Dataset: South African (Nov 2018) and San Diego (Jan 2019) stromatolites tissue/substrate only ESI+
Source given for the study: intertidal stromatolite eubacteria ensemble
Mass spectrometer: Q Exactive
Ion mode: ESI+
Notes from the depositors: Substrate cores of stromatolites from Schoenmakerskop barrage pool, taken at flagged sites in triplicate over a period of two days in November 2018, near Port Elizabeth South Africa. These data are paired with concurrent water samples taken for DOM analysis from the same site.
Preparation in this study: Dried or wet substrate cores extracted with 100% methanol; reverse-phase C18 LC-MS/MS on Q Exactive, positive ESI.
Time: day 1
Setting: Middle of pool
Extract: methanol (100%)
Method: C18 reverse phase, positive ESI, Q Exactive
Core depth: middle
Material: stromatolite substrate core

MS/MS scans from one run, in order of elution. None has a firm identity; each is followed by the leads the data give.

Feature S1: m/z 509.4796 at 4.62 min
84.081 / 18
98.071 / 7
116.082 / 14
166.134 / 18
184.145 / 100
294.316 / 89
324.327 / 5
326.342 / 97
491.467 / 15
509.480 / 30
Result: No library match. Candidate ion formulas, none certain: C30H61N4O2+ (score 0.84, explains 94%). The first would be C30H60N4O2 as [M+H]+. Assuming C30H61N4O2+: main product ions: 491.467 C30H59N4O+, 326.342 C21H44NO+, 324.327 C21H42NO+, 294.316 C20H40N+, 184.145 C9H18N3O+, 166.134 C9H16N3+, 116.082 C4H10N3O+, 98.071 C4H8N3+, 84.081 C5H10N+.

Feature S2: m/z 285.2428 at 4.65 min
80.948 / 20
81.070 / 15 [C6H9+]
83.085 / 6 [C6H11+]
85.101 / 17 [C6H13+]
95.086 / 17 [C7H11+]
97.101 / 6 [C7H13+]
109.101 / 9 [C8H13+]
151.149 / 6 [C11H19+]
211.205 / 7
285.243 / 100 [C17H33O3+ (precursor)]
Result: Composition C17H33O3+; not identified further.

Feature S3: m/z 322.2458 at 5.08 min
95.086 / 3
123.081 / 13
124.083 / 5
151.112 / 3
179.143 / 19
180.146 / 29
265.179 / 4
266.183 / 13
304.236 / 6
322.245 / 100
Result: Ion formula probably C20H33O3+. The selected precursor is its M+1 isotope peak.

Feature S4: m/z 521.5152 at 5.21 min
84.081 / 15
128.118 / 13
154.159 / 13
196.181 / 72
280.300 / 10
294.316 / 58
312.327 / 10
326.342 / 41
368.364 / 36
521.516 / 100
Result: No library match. Candidate ion formulas, none certain: C32H65N4O+ (score 0.31, explains 79%). Small ions: 154.159 C10H20N+, 128.118 C6H14N3+, 84.081 C5H10N+.

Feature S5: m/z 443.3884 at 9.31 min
95.086 / 18 [C7H11+]
109.101 / 22 [C8H13+]
111.081 / 16 [C7H11O+]
119.086 / 28 [C9H11+]
123.117 / 19 [C9H15+]
137.096 / 14 [C9H13O+]
171.117 / 22 [C13H15+]
407.370 / 31
425.378 / 100 [C30H49O+ loss of H2O]
443.387 / 14 [C30H51O2+ (precursor)]
Result: C30H51O2+; most likely C30H50O2 as [M+H]+. No structure assigned. Class: Steroids and steroid derivatives.

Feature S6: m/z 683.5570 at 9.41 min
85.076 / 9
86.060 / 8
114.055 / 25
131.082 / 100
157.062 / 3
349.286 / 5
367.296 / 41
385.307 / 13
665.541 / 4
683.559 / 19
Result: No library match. Candidate ion formulas, none certain: C39H75N2O7+ (score 0.77, explains 89%). Assuming C39H75N2O7+: fragments: 385.307 C21H41N2O4+, 367.296 C21H39N2O3+, 349.286 C21H37N2O2+, 131.082 C5H11N2O2+, 114.055 C5H8NO2+, 86.060 C4H8NO+, 85.076 C4H9N2+.

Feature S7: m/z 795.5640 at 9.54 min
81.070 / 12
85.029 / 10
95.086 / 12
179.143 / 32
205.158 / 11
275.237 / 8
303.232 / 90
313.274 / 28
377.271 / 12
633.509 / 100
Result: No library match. No formula scored well. Precursor loses C6H10O5 to 633.509. Small ions: 95.086 C7H11+, 85.029 C4H5O2+, 81.070 C6H9+.

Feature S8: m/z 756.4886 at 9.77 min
81.070 / 10 [C6H9+]
85.101 / 9 [C6H13+]
95.086 / 15 [C7H11+]
109.101 / 7 [C8H13+]
211.207 / 10 [C14H27O+]
229.216 / 8 [C14H29O2+]
257.210 / 7 [C15H29O3+]
285.243 / 100 [C17H33O3+]
495.440 / 51 [C31H59O4+]
511.256 / 9 [C23H43O10S+]
Result: Likely the lipid SQDG 28:0 (C37H70O12S, [M+NH4]+).

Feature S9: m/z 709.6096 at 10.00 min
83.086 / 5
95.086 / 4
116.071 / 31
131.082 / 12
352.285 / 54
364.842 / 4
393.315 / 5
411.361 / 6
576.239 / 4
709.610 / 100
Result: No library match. Candidate ion formulas, none certain: C42H81N2O6+ (score 0.47, explains 71%). Small ions: 131.082 C5H11N2O2+, 116.071 C5H10NO2+, 95.086 C7H11+, 83.086 C6H11+.
